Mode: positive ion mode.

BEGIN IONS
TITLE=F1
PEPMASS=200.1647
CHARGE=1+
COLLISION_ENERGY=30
200.1649 100 C11H22NO2+ precursor
109.1013 16 C8H13+ (C3H9NO2 lost)
67.0544 7 C5H7+
173.1175 6
141.0010 5
72.0444 5 C3H6NO+
88.0758 4 C4H10NO+
158.0274 3
183.1015 3
155.1061 3 C9H15O2+ (C2H7N lost)
95.0854 3 C7H11+
102.0913 3 C5H12NO+ (C6H10O lost)
137.0960 2 C9H13O+ (C2H9NO lost)
57.0701 2 C4H9+
119.0855 2 C9H11+ (C2H11NO2 lost)
95.0491 1 C6H7O+
165.0902 1
50.0394 1
71.0490 1 C4H7O+
81.0703 1 C6H9+
100.0760 1 C5H10NO+
83.0856 1 C6H11+
END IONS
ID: Best ion formula, uncertain: C11H22NO2+. (p = 0.76). Eluted at 1.0 min.

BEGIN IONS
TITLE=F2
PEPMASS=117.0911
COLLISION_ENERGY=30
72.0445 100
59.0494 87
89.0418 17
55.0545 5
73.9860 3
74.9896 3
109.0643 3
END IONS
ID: The ion is C6H13O2+. Eluted at 1.1 min.

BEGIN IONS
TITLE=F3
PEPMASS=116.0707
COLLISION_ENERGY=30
88.0758 100 C4H10NO+ (CO lost)
70.0653 63 C4H8N+ (CH2O2 lost)
116.0707 39 C5H10NO2+ precursor
74.0965 1
72.0444 1
END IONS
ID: C5H10NO2+; most likely C5H9NO2 as [M+H]+. No structure assigned. (p = 0.79). Eluted at 1.2 min.
Possible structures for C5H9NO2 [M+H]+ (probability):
  N-Formylmorpholine, O=CN1CCOCC1, p=0.26
  oxazinane-2-carbaldehyde, O=CN1CCCCO1, p=0.03
  none of these, p=0.71

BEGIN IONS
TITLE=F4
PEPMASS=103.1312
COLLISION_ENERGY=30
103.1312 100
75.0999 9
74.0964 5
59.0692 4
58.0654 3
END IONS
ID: The ion is C6H16N+. What was isolated is the M+1 isotope of that ion. Eluted at 0.9 min.

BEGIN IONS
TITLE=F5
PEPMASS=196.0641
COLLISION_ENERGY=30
196.0648 100 C6H14NO4S+ precursor
84.0447 32 C4H6NO+
95.0854 31
81.0700 26 C6H9+
END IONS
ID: C6H14NO4S+; most likely C6H13NO4S as [M+H]+. No structure assigned. This scan alone may not settle the call. (p = 0.79) The spectrum may be mixed. Eluted at 0.9 min.
Possible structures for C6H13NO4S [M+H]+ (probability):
  MES, O=S(=O)(O)CCN1CCOCC1, p=0.10
  none of these, p=0.90

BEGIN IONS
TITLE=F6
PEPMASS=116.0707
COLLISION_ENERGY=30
70.0653 100 C4H8N+ (CH2O2 lost)
116.0709 19 C5H10NO2+ precursor
74.0966 3
53.0618 3
END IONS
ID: C5H10NO2+; most likely C5H9NO2 as [M+H]+. No structure assigned. (p = 0.77). Eluted at 0.8 min.
Possible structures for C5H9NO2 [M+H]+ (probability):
  Proline, O=C(O)C1CCCN1, p=0.36
  none of these, p=0.64

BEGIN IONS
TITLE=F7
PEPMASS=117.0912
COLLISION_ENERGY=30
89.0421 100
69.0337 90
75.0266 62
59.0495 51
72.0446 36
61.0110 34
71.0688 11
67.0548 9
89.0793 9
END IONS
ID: The ion is C6H13O2+. Much of the strong signal is not assigned to this ion. The spectrum may be mixed. Eluted at 1.2 min.

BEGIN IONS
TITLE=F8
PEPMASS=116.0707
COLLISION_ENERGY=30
70.0653 100 C4H8N+ (CH2O2 lost)
116.0708 23 C5H10NO2+ precursor
74.0965 3
71.0986 2
END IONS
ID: C5H10NO2+; most likely C5H9NO2 as [M+H]+. No structure assigned. (p = 0.78). Eluted at 0.9 min.
Possible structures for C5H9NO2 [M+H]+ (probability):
  Proline, O=C(O)C1CCCN1, p=0.36
  Allylglycine, C=CCC(N)C(=O)O, p=0.03
  none of these, p=0.61

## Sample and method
Organism or sample type: Arabidopsis thaliana
MS platform: Thermo Q Exactive HF hybrid Orbitrap
Sample: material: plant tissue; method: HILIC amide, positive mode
Project: Arabidopsis Nit1 knockout metabolomics
